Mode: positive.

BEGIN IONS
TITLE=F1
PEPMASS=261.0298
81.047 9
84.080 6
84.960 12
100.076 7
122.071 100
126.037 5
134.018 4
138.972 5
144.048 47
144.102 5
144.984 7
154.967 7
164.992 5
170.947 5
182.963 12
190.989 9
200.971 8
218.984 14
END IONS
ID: Reads as inorganic or metal-containing ion. This scan alone may not settle the call. Estimated probability 0.77. RT = 0.2 min

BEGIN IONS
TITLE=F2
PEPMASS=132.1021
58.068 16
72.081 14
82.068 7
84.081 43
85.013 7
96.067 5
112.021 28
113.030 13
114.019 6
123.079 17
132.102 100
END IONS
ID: Fragment formulas: 84.081 C5H10N+, 72.081 C4H10N+. Likely formula C6H13NO2 ([M+H]+, ion C6H14NO2+). RT = 0.2 min

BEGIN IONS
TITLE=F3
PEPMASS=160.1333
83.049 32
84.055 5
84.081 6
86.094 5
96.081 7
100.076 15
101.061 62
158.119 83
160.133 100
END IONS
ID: The ion is C8H18NO2+. This scan alone may not settle the call. RT = 0.2 min

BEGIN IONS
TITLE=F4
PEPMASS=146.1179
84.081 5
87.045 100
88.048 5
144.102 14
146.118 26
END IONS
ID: Fragments: 87.045 C4H7O2+, 84.081 C5H10N+. Tentatively Acetylcholine, CC(=O)OCC[N+](C)(C)C (C7H16NO2, [M]+). Estimated probability 0.57. RT = 0.3 min.
Structure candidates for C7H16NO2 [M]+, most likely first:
- Acetylcholine, CC(=O)OCC[N+](C)(C)C 0.57
- Deoxycarnitine, C[N+](C)(C)CCCC(=O)O 0.09
- none of these 0.34

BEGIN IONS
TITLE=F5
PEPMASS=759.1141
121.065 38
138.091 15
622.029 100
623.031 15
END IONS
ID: Low-mass fragments fit 138.091 C8H12NO+, 121.065 C8H9O+. RT = 0.6 min

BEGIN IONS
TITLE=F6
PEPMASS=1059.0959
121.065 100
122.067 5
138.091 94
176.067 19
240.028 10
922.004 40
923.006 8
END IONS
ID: Low-mass fragments fit 138.091 C8H12NO+, 121.065 C8H9O+. RT = 0.6 min

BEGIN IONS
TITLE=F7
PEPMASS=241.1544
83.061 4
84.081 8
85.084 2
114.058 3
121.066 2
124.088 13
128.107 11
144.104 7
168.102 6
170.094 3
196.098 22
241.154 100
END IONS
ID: Main product ions: 168.102 C9H14NO2+, 128.107 C7H14NO+, 84.081 C5H10N+, 83.061 C4H7N2+. The ion is C12H21N2O3+. Estimated probability 0.95. RT = 0.6 min

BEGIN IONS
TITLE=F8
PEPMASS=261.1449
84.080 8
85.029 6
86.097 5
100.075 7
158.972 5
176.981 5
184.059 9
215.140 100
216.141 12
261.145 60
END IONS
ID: The ion is C11H21N2O5+. This scan alone may not settle the call. RT = 0.6 min

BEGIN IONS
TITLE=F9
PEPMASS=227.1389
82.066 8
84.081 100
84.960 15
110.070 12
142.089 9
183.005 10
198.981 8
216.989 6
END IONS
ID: Fragment formulas: 84.081 C5H10N+, 82.066 C5H8N+. Likely formula C11H18N2O3 ([M+H]+, ion C11H19N2O3+). Class: Carboxylic acids and derivatives. Estimated probability 0.72. RT = 0.6 min

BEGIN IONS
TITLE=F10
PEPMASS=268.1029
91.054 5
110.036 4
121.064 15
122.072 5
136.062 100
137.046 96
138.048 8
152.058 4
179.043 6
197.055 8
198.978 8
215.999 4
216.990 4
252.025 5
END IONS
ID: Assigned ions: 197.055 C8H9N2O4+, 137.046 C5H5N4O+, 136.062 C5H6N5+, 122.072 C6H8N3+, 91.054 C7H7+. Tentatively Adenosine, Nc1ncnc2c1ncn2C1OC(CO)C(O)C1O or a related isomer (C10H13N5O4, [M+H]+). Class: Purine nucleosides. Estimated probability 0.55. RT = 0.7 min.
Structure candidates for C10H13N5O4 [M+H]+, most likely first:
- Adenosine, Nc1ncnc2c1ncn2C1OC(CO)C(O)C1O 0.38
- none of these 0.62

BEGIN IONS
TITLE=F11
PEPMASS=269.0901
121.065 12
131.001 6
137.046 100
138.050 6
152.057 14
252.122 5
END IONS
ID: Low-mass fragments fit 137.046 C5H5N4O+, 121.065 C8H9O+. RT = 0.8 min

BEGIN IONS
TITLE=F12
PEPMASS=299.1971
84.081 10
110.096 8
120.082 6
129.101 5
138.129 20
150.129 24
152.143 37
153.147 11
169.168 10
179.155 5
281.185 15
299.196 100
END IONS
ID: Likely formula C15H26N2O4 ([M+H]+, ion C15H27N2O4+). Class: Quinolizidines. This scan alone may not settle the call. Estimated probability 0.89. RT = 0.9 min.
Structure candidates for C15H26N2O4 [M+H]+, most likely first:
- O=C(O)CCC(O)C(=O)NCC1CCCN2CCCCC12 (in silico) 0.13
- none of these 0.87

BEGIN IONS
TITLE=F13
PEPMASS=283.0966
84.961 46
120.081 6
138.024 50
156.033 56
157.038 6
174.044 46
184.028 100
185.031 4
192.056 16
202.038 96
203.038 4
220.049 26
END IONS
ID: Reads as calcium adduct ion (CaC11H19N2O4+). Estimated probability 0.78. RT = 1.0 min

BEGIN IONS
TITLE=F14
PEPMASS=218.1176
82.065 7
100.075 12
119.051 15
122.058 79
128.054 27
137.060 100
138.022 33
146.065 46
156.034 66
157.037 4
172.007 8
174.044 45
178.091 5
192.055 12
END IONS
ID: Low-mass fragments fit 137.060 C8H9O2+, 100.075 C5H10NO+, 82.065 C5H8N+. RT = 1.0 min

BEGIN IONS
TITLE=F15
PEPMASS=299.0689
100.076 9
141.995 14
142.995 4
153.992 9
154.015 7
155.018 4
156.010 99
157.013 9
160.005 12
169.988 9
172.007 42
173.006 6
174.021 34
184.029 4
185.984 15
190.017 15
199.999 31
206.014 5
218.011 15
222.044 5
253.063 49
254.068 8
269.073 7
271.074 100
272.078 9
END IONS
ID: Reads as iron adduct ion (FeC11H19N2O4+). Estimated probability 0.75. RT = 1.0 min

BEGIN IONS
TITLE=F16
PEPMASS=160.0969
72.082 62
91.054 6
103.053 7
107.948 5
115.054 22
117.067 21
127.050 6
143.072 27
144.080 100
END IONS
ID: The ion is C7H14NO3+. Some main peaks are unassigned, so the spectrum may be mixed. RT = 2.3 min

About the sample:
Species: Acinonyx jubatus
Acquired on: maXis
Preparation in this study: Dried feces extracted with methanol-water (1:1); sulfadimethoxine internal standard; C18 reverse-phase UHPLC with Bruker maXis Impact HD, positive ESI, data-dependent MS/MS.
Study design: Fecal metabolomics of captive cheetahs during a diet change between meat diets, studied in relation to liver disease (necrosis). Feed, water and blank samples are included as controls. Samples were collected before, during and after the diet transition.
Time: DAY 15
Material: feces
Health: healthy
Method: C18 positive ESI maXis
Treatment: diet change to new meat diet
Project: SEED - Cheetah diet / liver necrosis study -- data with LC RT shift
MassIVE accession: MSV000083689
